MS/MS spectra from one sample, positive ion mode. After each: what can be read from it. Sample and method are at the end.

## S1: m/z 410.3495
393.322 / 100% <C21H45O6+ (loss of NH3)>; 239.151 / 32%; 394.332 / 20%; 89.057 / 14%; 240.150 / 10%; 133.083 / 8%; 135.084 / 8%; 338.212 / 8%;
302.054 / 7%; 311.256 / 7% <C19H35O3+ (loss of C2H13NO3)>; 134.094 / 7%; 221.137 / 7%; 310.079 / 6%; 349.142 / 6%; 195.124 / 6% <C8H19O5+>; 393.268 / 6%;
395.326 / 6%; 331.267 / 6%; 377.208 / 6%; 219.217 / 6%; 351.148 / 5%; 154.010 / 5%; 249.219 / 5%; 243.235 / 5%;
245.229 / 5%; 305.272 / 4%; 287.258 / 4%; 255.993 / 3%
Result: Tentatively 2-[2-[2-[2-(2-undecoxyethoxy)ethoxy]ethoxy]ethoxy]ethanol, CCCCCCCCCCCOCCOCCOCCOCCOCCO or a related isomer (C21H44O6, [M+NH4]+). This scan alone may not settle the call. RT 6.3 min.
Possible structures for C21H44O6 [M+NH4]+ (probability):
2-[2-[2-[2-(2-undecoxyethoxy)ethoxy]ethoxy]ethoxy]ethanol, CCCCCCCCCCCOCCOCCOCCOCCOCCO 0.37
CC(C)CCCCCCCCOCCOCCOCCOCCOCCO 0.08
CCC(C)CCCCCCCOCCOCCOCCOCCOCCO 0.05
CCCCCCCC(C)CCOCCOCCOCCOCCOCCO 0.03
not listed 0.47

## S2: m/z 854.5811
854.583 / 100% <C43H84NO15+ (precursor)>; 247.208 / 41%; 291.231 / 36% <C19H31O2+>; 177.112 / 27% <C8H17O4+>; 837.556 / 12% <C43H81O15+ (loss of NH3)>; 289.220 / 11%; 89.059 / 10% <C4H9O2+>; 133.084 / 10%;
202.109 / 8% <C9H16NO4+>; 121.065 / 8% <C8H9O+>; 221.145 / 8%; 429.265 / 7% <C26H37O5+>; 194.124 / 7%; 113.064 / 7%; 263.153 / 6% <C15H21NO3+•>; 309.191 / 6% <C14H29O7+>;
485.293 / 6% <C22H45O11+>; 335.281 / 6%; 131.076 / 6%; 209.124 / 5%; 217.174 / 5%; 163.076 / 5% <C10H11O2+>; 284.186 / 5% <C15H26NO4+>; 397.343 / 5%;
653.393 / 5%; 255.152 / 5%; 273.219 / 5%; 292.226 / 5% <C18H30NO2+>
Result: Ion formula probably C43H84NO15+. RT 6.4 min.
Possible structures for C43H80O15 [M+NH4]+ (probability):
CCCCCCCCCc1ccc(OCCOCCOCCOCCOCCOCCOCCOCCOCCOCCOCCOCCOCCOCCO)cc1 0.14
not listed 0.86

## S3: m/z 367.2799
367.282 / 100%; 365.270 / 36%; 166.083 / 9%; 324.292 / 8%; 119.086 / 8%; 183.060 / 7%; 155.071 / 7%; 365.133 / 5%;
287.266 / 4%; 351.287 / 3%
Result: Small ions: 155.071 C8H11O3+, 119.086 C9H11+. RT 7.6 min.

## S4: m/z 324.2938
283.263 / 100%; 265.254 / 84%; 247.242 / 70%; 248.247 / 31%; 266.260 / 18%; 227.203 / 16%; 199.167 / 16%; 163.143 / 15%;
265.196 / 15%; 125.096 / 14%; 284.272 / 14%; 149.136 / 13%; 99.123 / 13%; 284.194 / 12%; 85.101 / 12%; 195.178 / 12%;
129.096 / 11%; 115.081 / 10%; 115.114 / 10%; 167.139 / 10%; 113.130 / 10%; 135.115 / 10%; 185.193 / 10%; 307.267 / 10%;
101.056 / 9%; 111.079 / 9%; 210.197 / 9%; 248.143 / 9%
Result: Small ions: 163.143 C7H19N2O2+, 85.101 C6H13+. RT 7.6 min.

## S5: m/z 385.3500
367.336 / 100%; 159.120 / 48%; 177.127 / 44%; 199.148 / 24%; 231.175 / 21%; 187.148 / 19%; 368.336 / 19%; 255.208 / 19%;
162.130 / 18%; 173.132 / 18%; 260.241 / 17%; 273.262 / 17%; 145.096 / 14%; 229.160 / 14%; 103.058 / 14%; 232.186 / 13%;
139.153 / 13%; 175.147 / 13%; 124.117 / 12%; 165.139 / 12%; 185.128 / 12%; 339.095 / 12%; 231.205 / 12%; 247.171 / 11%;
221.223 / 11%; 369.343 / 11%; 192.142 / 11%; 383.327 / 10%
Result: Tentative formulas, best first: C24H49OS+, score 0.10. Small ions: 173.132 C13H17+, 165.139 C10H17N2+, 145.096 C6H13N2O2+. RT 7.8 min.

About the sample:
Source: Homo sapiens
MS platform: maXis
Preparation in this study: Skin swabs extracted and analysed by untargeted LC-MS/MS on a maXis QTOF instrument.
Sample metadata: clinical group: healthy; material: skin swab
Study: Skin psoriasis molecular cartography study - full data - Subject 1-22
Keywords: Skin, Psoriasis
